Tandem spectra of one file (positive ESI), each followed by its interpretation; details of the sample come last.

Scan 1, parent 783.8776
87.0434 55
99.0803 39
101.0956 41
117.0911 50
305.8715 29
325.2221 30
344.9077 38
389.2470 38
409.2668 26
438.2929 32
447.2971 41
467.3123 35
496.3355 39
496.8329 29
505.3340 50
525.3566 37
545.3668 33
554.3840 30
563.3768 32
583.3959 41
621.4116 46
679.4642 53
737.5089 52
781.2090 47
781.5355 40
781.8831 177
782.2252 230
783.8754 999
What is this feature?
Low-mass fragments fit 117.0911 C6H13O2+, 101.0956 C6H13O+, 99.0803 C6H11O+, 87.0434 C4H7O2+. It comes off at 9.8 min.

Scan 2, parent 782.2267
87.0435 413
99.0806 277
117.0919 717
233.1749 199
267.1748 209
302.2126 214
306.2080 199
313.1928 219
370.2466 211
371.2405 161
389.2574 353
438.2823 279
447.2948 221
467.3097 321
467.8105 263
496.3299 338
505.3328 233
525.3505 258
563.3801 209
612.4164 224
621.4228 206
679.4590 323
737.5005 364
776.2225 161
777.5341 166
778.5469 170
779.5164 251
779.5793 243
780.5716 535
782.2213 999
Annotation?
Low-mass fragments fit 99.0806 C6H11O+, 87.0435 C4H7O2+. It comes off at 9.8 min.

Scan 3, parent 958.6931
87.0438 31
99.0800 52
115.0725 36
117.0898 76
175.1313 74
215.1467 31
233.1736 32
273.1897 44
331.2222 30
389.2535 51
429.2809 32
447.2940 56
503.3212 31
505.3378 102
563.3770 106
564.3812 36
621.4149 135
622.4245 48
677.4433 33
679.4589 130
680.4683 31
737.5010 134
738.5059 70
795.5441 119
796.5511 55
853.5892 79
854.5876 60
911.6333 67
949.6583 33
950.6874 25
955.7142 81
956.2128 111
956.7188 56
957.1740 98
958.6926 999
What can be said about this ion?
Low-mass fragments fit 99.0800 C6H11O+, 87.0438 C4H7O2+. It comes off at 9.8 min.

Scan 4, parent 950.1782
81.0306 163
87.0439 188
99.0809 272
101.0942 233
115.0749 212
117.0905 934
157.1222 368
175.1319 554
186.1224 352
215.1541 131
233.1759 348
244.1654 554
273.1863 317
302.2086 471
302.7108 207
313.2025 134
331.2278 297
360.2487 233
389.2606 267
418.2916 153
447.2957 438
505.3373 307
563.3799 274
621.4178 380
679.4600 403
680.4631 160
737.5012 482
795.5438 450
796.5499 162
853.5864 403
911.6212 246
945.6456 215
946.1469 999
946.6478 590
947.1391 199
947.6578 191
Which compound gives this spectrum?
Low-mass fragments fit 157.1222 C9H17O2+, 117.0905 C6H13O2+, 115.0749 C6H11O2+, 99.0809 C6H11O+, 87.0439 C4H7O2+. It comes off at 9.8 min.

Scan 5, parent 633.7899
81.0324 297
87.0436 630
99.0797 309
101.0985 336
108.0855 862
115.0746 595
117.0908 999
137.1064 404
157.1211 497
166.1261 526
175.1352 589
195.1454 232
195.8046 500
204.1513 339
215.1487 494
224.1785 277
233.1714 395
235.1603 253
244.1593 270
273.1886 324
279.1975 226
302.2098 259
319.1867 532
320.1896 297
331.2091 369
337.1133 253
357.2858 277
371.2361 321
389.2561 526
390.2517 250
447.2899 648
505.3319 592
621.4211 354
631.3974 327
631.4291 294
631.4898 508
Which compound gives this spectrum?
Low-mass fragments fit 117.0908 C6H13O2+, 87.0436 C4H7O2+. It comes off at 9.8 min.

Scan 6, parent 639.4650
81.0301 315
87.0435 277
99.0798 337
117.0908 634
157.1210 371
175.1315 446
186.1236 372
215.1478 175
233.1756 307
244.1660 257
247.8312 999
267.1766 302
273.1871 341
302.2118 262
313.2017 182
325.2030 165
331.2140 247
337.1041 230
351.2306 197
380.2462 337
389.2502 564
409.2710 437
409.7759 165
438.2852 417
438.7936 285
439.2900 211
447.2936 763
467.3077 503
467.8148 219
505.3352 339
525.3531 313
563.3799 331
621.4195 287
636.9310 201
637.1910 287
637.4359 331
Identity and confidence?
Low-mass fragments fit 117.0908 C6H13O2+, 87.0435 C4H7O2+. It comes off at 9.8 min.

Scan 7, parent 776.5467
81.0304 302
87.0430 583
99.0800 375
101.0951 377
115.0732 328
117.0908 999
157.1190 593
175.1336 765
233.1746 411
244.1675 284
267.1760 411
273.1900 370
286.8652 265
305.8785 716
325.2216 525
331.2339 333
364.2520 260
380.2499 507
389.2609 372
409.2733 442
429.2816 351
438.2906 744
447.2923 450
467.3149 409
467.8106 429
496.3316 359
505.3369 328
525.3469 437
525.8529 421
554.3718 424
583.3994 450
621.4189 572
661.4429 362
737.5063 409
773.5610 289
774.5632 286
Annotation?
Low-mass fragments fit 117.0908 C6H13O2+, 99.0800 C6H11O+. It comes off at 9.8 min.

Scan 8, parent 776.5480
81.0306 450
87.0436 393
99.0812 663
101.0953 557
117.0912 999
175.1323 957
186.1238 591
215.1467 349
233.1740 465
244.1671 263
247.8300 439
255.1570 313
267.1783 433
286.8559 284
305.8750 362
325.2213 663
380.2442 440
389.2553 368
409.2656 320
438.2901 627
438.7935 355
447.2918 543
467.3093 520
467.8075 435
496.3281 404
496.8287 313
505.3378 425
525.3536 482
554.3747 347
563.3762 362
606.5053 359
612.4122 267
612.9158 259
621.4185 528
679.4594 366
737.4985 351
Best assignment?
Low-mass fragments fit 117.0912 C6H13O2+, 87.0436 C4H7O2+. It comes off at 9.8 min.

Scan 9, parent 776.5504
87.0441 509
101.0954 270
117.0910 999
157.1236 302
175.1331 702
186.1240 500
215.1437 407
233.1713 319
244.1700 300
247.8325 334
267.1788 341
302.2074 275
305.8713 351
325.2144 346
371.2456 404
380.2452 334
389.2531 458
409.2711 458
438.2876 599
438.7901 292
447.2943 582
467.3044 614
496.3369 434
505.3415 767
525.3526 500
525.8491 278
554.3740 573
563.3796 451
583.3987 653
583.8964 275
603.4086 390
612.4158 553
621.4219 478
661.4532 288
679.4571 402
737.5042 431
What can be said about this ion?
Low-mass fragments fit 117.0910 C6H13O2+, 87.0441 C4H7O2+. It comes off at 9.8 min.

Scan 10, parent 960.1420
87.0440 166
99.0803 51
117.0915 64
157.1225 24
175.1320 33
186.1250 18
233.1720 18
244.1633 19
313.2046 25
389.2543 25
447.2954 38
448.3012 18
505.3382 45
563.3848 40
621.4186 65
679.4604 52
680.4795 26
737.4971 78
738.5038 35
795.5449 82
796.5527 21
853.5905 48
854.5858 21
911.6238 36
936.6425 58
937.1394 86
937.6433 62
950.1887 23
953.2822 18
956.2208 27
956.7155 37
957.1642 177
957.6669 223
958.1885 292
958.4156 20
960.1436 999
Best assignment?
Low-mass fragments fit 157.1225 C9H17O2+, 99.0803 C6H11O+, 87.0440 C4H7O2+. It comes off at 9.9 min.

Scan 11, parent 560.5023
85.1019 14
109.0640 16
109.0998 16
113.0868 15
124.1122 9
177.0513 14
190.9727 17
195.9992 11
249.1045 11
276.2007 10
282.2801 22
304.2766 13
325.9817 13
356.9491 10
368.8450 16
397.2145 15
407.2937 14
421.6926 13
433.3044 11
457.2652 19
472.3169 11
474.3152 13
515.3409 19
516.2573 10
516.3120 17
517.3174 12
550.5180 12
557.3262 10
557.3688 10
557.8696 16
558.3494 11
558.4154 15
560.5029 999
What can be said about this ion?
Best ion formula, uncertain: C36H66NO3+. This scan alone may not settle the call. It comes off at 9.9 min.

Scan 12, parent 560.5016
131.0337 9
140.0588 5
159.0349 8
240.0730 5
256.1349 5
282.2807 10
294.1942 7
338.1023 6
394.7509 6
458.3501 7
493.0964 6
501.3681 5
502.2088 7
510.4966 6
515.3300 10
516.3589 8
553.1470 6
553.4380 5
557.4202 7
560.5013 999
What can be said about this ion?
Best ion formula, uncertain: C36H66NO3+. This scan alone may not settle the call. It comes off at 9.9 min.

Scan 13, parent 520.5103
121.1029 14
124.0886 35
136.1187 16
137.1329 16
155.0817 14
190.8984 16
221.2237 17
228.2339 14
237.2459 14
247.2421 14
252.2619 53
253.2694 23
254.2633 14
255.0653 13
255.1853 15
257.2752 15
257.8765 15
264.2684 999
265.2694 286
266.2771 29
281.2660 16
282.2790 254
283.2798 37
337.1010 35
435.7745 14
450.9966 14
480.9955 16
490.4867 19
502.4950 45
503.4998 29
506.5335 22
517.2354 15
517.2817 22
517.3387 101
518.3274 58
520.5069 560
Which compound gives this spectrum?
Ion formula C34H66NO2+; adduct and structure open. Likely class: Sphingolipids. This scan alone may not settle the call. It comes off at 9.9 min.

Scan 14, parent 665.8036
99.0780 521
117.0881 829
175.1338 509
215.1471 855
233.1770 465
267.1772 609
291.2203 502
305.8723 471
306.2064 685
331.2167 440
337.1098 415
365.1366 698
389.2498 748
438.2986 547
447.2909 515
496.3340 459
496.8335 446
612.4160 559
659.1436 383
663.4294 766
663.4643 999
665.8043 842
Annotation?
Likely inorganic or metal-containing ion. This scan alone may not settle the call. It comes off at 9.9 min.

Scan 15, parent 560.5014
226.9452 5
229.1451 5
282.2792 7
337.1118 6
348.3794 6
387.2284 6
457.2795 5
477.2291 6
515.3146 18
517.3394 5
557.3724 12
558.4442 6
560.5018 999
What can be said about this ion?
Best ion formula, uncertain: C36H66NO3+. This scan alone may not settle the call. It comes off at 9.9 min.

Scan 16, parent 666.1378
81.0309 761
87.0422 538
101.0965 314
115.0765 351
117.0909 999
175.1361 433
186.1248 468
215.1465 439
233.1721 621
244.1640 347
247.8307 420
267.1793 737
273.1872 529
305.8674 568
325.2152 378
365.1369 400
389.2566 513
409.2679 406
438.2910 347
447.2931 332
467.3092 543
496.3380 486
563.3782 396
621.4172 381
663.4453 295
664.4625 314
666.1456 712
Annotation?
Likely inorganic or metal-containing ion. This scan alone may not settle the call. It comes off at 9.9 min.

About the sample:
Species: Homo sapiens
MS platform: maXis
Material: feces
Dataset: Danone fermentation study
Keywords: fecal, fermentation, fermented foods
Accession: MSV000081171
